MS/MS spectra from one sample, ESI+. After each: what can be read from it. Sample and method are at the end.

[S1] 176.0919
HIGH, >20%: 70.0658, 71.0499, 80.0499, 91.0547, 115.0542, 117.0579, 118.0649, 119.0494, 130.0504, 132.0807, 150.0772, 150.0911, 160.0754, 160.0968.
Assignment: Ion C7H14NO4+, likely [M+H]+ of C7H13NO4; structure open. RT 3.3 min.

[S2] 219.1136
HIGH, >20%: 72.0815 [C4H10N+], 74.0607 [C3H8NO+], 86.0970, 118.0866, 132.1020, 173.1285, 219.1126 [C12H15N2O2+ precursor]. MID, 5-20%: 70.0658 [C4H8N+], 84.0449 [C4H6NO+], 98.0606 [C5H8NO+], 120.0659, 144.0655, 156.0655, 189.1141.
Assignment: Ion C12H15N2O2+, likely [M+H]+ of C12H14N2O2; structure open. RT 3.4 min.

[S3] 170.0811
HIGH, >20%: 71.0499 [C4H7O+ (C4H5NO2 lost)], 72.0451 [C3H6NO+ (C5H6O2 lost)], 110.0604 [C6H8NO+ (C2H4O2 lost)], 124.0759 [C7H10NO+ (CH2O2 lost)], 128.0708 [C6H10NO2+ (C2H2O lost)], 150.0775, 170.0811 [C8H12NO3+ precursor]. MID, 5-20%: 70.0658 [C4H8N+], 84.0450 [C4H6NO+ (C4H6O2 lost)], 100.0761 [C5H10NO+ (C3H2O2 lost)], 121.0479, 142.0499 [C6H8NO3+ (C2H4 lost)], 142.0864 [C7H12NO2+ (CO lost)], 152.0707 [C8H10NO2+ (H2O lost)].
Assignment: Ion C8H12NO3+, likely [M+H]+ of C8H11NO3; structure open. RT 3.4 min.

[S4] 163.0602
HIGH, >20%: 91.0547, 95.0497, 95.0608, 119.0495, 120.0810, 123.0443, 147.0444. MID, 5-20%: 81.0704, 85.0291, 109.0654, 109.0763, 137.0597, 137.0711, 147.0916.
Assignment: Low-mass fragments fit 109.0654 C7H9O+, 95.0608 C5H7N2+, 95.0497 C6H7O+. RT 3.6 min.

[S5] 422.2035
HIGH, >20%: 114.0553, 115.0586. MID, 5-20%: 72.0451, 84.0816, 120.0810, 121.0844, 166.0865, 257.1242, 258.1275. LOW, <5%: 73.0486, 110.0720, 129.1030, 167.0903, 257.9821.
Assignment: Low-mass fragments fit 166.0865 C9H12NO2+, 120.0810 C8H10N+, 114.0553 C5H8NO2+. Possible markers: 120.0810 (phenylalanine immonium). RT 3.7 min.

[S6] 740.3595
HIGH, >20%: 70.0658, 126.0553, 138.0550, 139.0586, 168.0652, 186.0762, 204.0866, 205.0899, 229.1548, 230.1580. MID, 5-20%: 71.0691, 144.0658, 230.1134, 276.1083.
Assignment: Low-mass fragments fit 168.0652 C8H10NO3+, 144.0658 C6H10NO3+, 138.0550 C7H8NO2+, 126.0553 C6H8NO2+. RT 3.7 min.

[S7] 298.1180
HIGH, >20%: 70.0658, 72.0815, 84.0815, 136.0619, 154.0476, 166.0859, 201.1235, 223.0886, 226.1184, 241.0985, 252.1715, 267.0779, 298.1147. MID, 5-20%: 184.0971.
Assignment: Low-mass fragments fit 136.0619 C5H6N5+. Possible markers: 136.0619 (protonated adenine). RT 3.7 min.

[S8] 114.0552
HIGH, >20%: 72.0451 [C3H6NO+ (C2H2O lost)], 114.0552 [C5H8NO2+ precursor]. MID, 5-20%: 86.0606 [C4H8NO+ (CO lost)]. LOW, <5%: 70.0659, 72.0815, 73.0474, 82.0293, 91.0579, 96.0451, 96.0529.
Assignment: Ion C5H8NO2+, likely [M+H]+ of C5H7NO2; structure open. RT 3.8 min.

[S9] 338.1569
HIGH, >20%: 150.0774 [C6H8N5+]. MID, 5-20%: 86.0606 [C4H8NO+], 128.0707 [C6H10NO2+], 192.0879 [C8H10N5O+], 338.1571 [C13H20N7O4+ precursor]. LOW, <5%: 82.0657, 84.0449, 97.0288, 98.0605, 100.0761, 110.0603, 189.0869.
Assignment: Ion C13H20N7O4+, likely [M+H]+ of C13H19N7O4; structure open. Likely class: Purine nucleosides. RT 3.9 min.

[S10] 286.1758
HIGH, >20%: 70.0658 [C4H8N+], 72.0815 [C4H10N+], 84.0813 [C5H10N+], 86.0970 [C5H12N+], 116.0708 [C5H10NO2+], 130.0864 [C6H12NO2+], 158.0923 [C6H12N3O2+], 168.0654 [C8H10NO3+], 175.1189, 185.1649 [C10H21N2O+], 252.1591, 270.1702. MID, 5-20%: 156.1131 [C7H14N3O+], 209.1294 [C11H17N2O2+ (C2H7NO2 lost)].
Assignment: Ion formula probably C13H24N3O4+. RT 4.0 min.

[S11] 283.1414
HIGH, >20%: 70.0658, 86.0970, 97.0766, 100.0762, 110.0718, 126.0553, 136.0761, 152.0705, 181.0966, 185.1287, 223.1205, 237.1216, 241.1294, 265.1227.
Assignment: Mass differences fit C2H4O2 to 223.1205. Low-mass fragments fit 152.0705 C8H10NO2+, 136.0761 C8H10NO+, 126.0553 C6H8NO2+, 110.0718 C5H8N3+, 100.0762 C5H10NO+, 97.0766 C5H9N2+, 86.0970 C5H12N+. Possible markers: 136.0761 (tyrosine immonium), 110.0718 (histidine immonium), 86.0970 (leucine or isoleucine immonium). RT 4.0 min.

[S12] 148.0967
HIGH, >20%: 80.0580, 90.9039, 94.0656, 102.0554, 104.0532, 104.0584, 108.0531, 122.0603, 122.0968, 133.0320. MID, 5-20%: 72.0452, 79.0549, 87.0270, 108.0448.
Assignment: The ion is C6H14NO3+. Much of the strong signal is not assigned to this ion. RT 4.0 min.

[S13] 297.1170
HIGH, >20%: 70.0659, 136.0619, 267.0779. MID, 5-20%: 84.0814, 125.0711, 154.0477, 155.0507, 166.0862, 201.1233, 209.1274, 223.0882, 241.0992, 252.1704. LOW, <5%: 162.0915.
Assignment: The ion is C10H18N4NaO5+. Another ion of the same compound would help confirm this. RT 4.1 min.

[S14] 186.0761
HIGH, >20%: 96.0449 [C5H6NO+ (C3H6O3 lost)], 112.0760 [C6H10NO+ (C2H2O3 lost)], 114.0552 [C5H8NO2+ (C3H4O2 lost)], 126.0551 [C6H8NO2+ (C2H4O2 lost)], 138.0550 [C7H8NO2+ (CH4O2 lost)], 140.0706 [C7H10NO2+ (CH2O2 lost)], 144.0656 [C6H10NO3+ (C2H2O lost)], 186.0761 [C8H12NO4+ precursor]. MID, 5-20%: 70.0658 [C4H8N+], 84.0450 [C4H6NO+], 85.0290 [C4H5O2+], 97.0288 [C5H5O2+ (C3H7NO2 lost)], 98.0605 [C5H8NO+ (C3H4O3 lost)], 168.0655 [C8H10NO3+ (H2O lost)].
Assignment: The ion is C8H12NO4+. A better scan would help confirm this. RT 4.1 min.

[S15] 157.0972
HIGH, >20%: 70.0658 [C4H8N+ (C3H5NO2 lost)], 72.0815 [C4H10N+ (C3H3NO2 lost)], 83.0497 [C5H7O+ (C2H6N2O lost)], 84.0814 [C5H10N+ (C2H3NO2 lost)], 98.0605 [C5H8NO+ (C2H5NO lost)], 100.0761 [C5H10NO+ (C2H3NO lost)], 112.0760 [C6H10NO+ (CH3NO lost)], 157.0971 [C7H13N2O2+ precursor]. MID, 5-20%: 86.0606 [C4H8NO+ (C3H5NO lost)], 97.0289 [C5H5O2+ (C2H8N2 lost)], 111.0443 [C6H7O2+ (CH6N2 lost)], 115.0868 [C5H11N2O+ (C2H2O lost)], 129.1024 [C6H13N2O+ (CO lost)], 139.0392.
Assignment: Ion C7H13N2O2+, likely [M+H]+ of C7H12N2O2; structure open. RT 4.1 min.

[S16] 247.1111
HIGH, >20%: 70.0658 [C4H8N+], 86.0970 [C5H12N+], 104.0533 [C4H10NS+], 116.0709 [C5H10NO2+]. MID, 5-20%: 72.0815 [C4H10N+], 84.0450 [C4H6NO+], 88.0399 [C3H6NO2+], 118.0865 [C5H12NO2+], 132.1020 [C6H14NO2+], 141.1023 [C7H13N2O+], 166.0863 [C9H12NO2+ (CH7NOS lost)], 199.1078 [C9H15N2O3+ (CH4S lost)], 201.1231 [C9H17N2O3+ (CH2S lost)], 247.1093 [C10H19N2O3S+ precursor].
Assignment: Likely Methionylproline, CSCCC(N)C(=O)N1CCCC1C(=O)O or a close isomer (C10H18N2O3S, [M+H]+). Likely class: Carboxylic acids and derivatives. RT 4.2 min.
Structure candidates for C10H18N2O3S [M+H]+, most likely first: Methionylproline, CSCCC(N)C(=O)N1CCCC1C(=O)O: 0.72; other: 0.28

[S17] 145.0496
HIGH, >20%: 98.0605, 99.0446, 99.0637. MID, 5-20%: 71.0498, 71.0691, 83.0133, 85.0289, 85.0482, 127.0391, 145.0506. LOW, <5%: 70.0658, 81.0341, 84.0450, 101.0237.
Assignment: Ion formula probably C6H9O4+. Much of the strong signal is not assigned to this ion. RT 4.2 min.

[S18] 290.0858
HIGH, >20%: 85.0289 [C4H5O2+], 96.0448 [C5H6NO+], 97.0288 [C5H5O2+], 112.0396 [C5H6NO2+], 113.0233 [C5H5O3+], 114.0551 [C5H8NO2+], 132.0655 [C5H10NO3+], 142.0499 [C6H8NO3+], 157.0495, 160.0604, 169.0496, 187.0602, 202.0710 [C7H9N5NaO+ (C3H4O3 lost)], 250.0921.
Assignment: Ion C10H13N5NaO4+, likely [M+Na]+ of C10H13N5O4; structure open. A better scan would help confirm this. RT 4.2 min.
Structure candidates for C10H13N5O4 [M+Na]+, most likely first: 2'-Deoxyguanosine, N=c1nc(O)c2ncn(C3CC(O)C(CO)O3)c2[nH]1: 0.15; Nc1nc(=O)c2ncn(C3OC(CO)CC3O)c2[nH]1: 0.04; other: 0.81

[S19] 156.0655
HIGH, >20%: 70.0658 [C4H8N+ (C3H2O3 lost)], 84.0450 [C4H6NO+ (C3H4O2 lost)], 84.0813 [C5H10N+ (C2O3 lost)], 86.0606 [C4H8NO+ (C3H2O2 lost)], 96.0448 [C5H6NO+ (C2H4O2 lost)], 98.0605 [C5H8NO+ (C2H2O2 lost)], 99.0638, 112.0397 [C5H6NO2+ (C2H4O lost)], 112.0760 [C6H10NO+ (CO2 lost)], 112.1124, 130.0652, 140.0706. MID, 5-20%: 87.0446 [C4H7O2+ (C3H3NO lost)], 116.0709.
Assignment: The ion is C7H10NO3+. RT 4.5 min.

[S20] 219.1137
HIGH, >20%: 72.0815 [C4H10N+], 74.0607 [C3H8NO+], 86.0970, 132.1020, 219.1125 [C12H15N2O2+ precursor]. MID, 5-20%: 70.0658 [C4H8N+], 86.0604 [C4H8NO+], 98.0606 [C5H8NO+], 115.0583, 120.0657, 152.0704 [C8H10NO2+ (C4H5N lost)], 173.1277, 201.1037, 201.1304.
Assignment: Ion C12H15N2O2+, likely [M+H]+ of C12H14N2O2; structure open. RT 4.5 min.

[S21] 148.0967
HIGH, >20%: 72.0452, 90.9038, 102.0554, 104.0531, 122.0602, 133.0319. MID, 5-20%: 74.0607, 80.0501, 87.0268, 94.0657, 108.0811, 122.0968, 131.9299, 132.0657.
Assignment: The ion is C6H14NO3+. Much of the strong signal is not assigned to this ion. RT 4.7 min.

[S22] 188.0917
HIGH, >20%: 71.0498 [C4H7O+], 128.0706 [C6H10NO2+ (C2H4O2 lost)]. MID, 5-20%: 72.0450 [C3H6NO+], 90.0554 [C3H8NO2+ (C5H6O2 lost)], 100.0760 [C5H10NO+ (C3H4O3 lost)], 170.0811 [C8H12NO3+ (H2O lost)], 188.0917 [C8H14NO4+ precursor]. LOW, <5%: 70.0658, 82.0657, 96.0812, 124.0758, 142.0862 [C7H12NO2+ (CH2O2 lost)], 160.0967 [C7H14NO3+ (CO lost)].
Assignment: Ion C8H14NO4+, likely [M+H]+ of C8H13NO4; structure open. RT 4.7 min.

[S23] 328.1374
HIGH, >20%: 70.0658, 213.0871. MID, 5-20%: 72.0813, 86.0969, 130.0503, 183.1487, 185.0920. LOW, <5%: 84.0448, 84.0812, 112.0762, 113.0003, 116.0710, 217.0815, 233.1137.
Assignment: Low-mass fragments fit 130.0503 C5H8NO3+, 86.0969 C5H12N+, 72.0813 C4H10N+. RT 4.9 min.

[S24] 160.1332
HIGH, >20%: 71.0498 [C4H7O+ (C4H11NO lost)], 80.0501 [C5H6N+ (C3H12O2 lost)], 81.0705 [C6H9+ (C2H9NO2 lost)], 86.0606 [C4H8NO+ (C4H10O lost)], 114.0552, 114.1280 [C7H16N+ (CH2O2 lost)], 124.0759, 130.1227 [C7H16NO+ (CH2O lost)], 142.0863, 142.1226 [C8H16NO+ (H2O lost)], 160.1331 [C8H18NO2+ precursor]. MID, 5-20%: 79.0549 [C6H7+ (C2H11NO2 lost)], 90.0555 [C3H8NO2+ (C5H10 lost)], 95.0860 [C7H11+ (CH7NO2 lost)].
Assignment: The ion is C8H18NO2+. RT 4.9 min.

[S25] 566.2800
HIGH, >20%: 180.0630 [C7H11NNaO3+], 239.0999, 267.0949 [C10H16N2NaO5+], 322.1753. MID, 5-20%: 110.0715 [C5H8N3+], 252.0956 [C9H15N3NaO4+], 337.1088. LOW, <5%: 86.0971, 187.1080, 233.1254, 334.8376, 387.3160.
Assignment: Ion C24H41N5NaO9+, likely [M+Na]+ of C24H41N5O9; structure open. Another ion of the same compound would help confirm this. RT 5.0 min.

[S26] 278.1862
HIGH, >20%: 165.1023 [C9H13N2O+], 278.1862 [C15H24N3O2+ precursor]. MID, 5-20%: 72.0814 [C4H10N+], 114.0916 [C6H12NO+]. LOW, <5%: 70.0658, 72.0451 [C3H6NO+], 126.0552, 138.0549 [C7H8NO2+], 140.0601.
Assignment: Ion formula probably C15H24N3O2+. RT 5.0 min.

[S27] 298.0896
HIGH, >20%: 226.0685 [C8H13NNaO5+ (C3H4O2 lost)], 298.0895 [C11H17NNaO7+ precursor]. MID, 5-20%: 120.0810 [C8H10N+], 132.0809 [C9H10N+], 166.0724, 208.0581 [C8H11NNaO4+ (C3H6O3 lost)], 234.1123, 262.1073, 280.1175. LOW, <5%: 91.0547 [C7H7+], 130.0653 [C9H8N+], 156.0806 [C11H10N+], 160.0966 [C7H14NO3+], 216.1016.
Assignment: Ion C11H17NNaO7+, likely [M+Na]+ of C11H17NO7; structure open. RT 5.1 min.
Structure candidates for C11H17NO7 [M+Na]+, most likely first: CC(O)=NC1C2OCC(O2)C(O)C1OC(C)C(=O)O: 0.29; CC(=O)NC1C2COC(O2)C(O)C1OC(C)C(=O)O: 0.07; C=CC(=O)N(C(C)=O)C1C(O)OC(CO)C(O)C1O: 0.04; other: 0.60

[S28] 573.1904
HIGH, >20%: 298.0896 [C11H17NNaO7+], 299.0929. MID, 5-20%: 208.0580 [C8H11NNaO4+], 226.0689 [C8H13NNaO5+], 227.0719, 275.1059. LOW, <5%: 70.0658, 83.0109, 113.0212, 148.0359, 187.1084, 209.0614, 232.0596, 482.4212.
Assignment: Ion C22H34N2NaO14+, likely [2M+Na]+ of C11H17NO7; structure open. Another ion of the same compound would help confirm this. RT 5.2 min.

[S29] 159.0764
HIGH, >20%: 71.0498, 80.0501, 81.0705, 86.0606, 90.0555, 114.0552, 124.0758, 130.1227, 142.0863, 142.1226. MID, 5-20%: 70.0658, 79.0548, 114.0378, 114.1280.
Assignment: Ion C6H11N2O3+, likely [M+H]+ of C6H10N2O3; structure open. RT 5.2 min.

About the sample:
Sample origin: Streptomyces clavuligerus
Strain: ATCC 27064
Project: Streptomyces clavuligerus Lab
Tags: Specialized metabolites
Repository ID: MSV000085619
